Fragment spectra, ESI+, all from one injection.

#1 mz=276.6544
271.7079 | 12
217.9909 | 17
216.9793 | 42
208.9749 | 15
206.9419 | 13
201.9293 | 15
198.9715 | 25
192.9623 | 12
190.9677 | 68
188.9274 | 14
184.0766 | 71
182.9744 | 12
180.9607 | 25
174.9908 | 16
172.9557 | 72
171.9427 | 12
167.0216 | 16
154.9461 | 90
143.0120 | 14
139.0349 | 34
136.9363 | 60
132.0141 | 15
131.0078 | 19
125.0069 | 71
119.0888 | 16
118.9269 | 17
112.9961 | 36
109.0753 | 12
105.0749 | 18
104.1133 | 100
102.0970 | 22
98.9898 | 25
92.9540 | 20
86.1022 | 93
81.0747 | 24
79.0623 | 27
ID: Reads as inorganic or metal-containing ion. A better scan would help confirm this. Confidence 0.78. Retention time: 3.0 min.

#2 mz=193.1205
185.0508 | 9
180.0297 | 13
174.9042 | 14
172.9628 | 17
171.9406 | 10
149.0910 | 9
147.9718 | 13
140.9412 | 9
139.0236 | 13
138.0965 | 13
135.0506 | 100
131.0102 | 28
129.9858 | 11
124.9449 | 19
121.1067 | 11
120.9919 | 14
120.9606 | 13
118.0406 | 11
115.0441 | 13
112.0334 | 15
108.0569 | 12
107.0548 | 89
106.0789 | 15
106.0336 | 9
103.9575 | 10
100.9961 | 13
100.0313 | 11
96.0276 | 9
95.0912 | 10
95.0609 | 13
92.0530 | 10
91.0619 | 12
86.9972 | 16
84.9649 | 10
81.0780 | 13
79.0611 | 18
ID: No confident match or formula. Retention time: 3.5 min.

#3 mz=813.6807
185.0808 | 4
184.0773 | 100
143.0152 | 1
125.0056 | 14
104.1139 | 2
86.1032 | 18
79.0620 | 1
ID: Lipid SM 42:2;O2 (C47H93N2O6P, [M+H]+); chains and positions are not fixed. A better scan would help confirm this. Confidence 0.92. Retention time: 3.9 min.
Peaks:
184.0773 = C12H10NO+

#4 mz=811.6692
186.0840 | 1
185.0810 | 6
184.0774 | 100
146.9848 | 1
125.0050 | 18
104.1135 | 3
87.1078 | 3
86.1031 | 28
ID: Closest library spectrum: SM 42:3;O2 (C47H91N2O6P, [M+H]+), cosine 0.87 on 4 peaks; too weak to name it. Retention time: 4.0 min.

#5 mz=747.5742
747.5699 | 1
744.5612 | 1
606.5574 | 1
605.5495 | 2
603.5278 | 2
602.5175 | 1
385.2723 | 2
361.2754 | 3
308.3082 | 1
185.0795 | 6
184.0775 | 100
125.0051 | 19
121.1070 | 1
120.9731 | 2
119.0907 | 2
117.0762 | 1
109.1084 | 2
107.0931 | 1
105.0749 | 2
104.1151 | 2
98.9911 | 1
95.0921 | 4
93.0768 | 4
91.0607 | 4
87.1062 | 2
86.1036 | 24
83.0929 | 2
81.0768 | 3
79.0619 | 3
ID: A weak lead: PC 33:1, C41H80NO8P, [M+H]+. What was isolated is the M+1 isotope of that ion. Confidence 0.69. Retention time: 5.8 min.

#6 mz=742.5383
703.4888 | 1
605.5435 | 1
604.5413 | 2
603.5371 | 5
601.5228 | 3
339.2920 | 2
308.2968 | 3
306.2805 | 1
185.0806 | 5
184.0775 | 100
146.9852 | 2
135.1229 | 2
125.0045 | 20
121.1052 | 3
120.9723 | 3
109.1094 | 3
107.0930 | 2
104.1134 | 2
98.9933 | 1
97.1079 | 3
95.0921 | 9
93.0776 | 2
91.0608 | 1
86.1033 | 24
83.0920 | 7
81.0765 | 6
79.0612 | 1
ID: Ion C41H77NO8P+, likely [M+H]+ of C41H76NO8P; structure open. Likely class: Glycerophospholipids. Confidence 0.98. Retention time: 6.0 min.
Peaks:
184.0775 = C12H10NO+
603.5371 = C39H71O4+

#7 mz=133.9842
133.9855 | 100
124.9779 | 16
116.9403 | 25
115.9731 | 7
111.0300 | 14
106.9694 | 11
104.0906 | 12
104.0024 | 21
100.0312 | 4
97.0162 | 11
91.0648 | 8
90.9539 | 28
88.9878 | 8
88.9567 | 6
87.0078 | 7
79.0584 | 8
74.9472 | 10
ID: Losses from the precursor: H2O to 115.9731. Retention time: 10.4 min.

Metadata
Organism: Mus musculus
Acquired on: impact
Sample: time: 8 weeks post-infection; treatment: uninfected control; extract: organic (dichloromethane:methanol 3:1); material: ear tissue, lesion site or matched center
Data set: Leishmania major ear infection Apr 2017
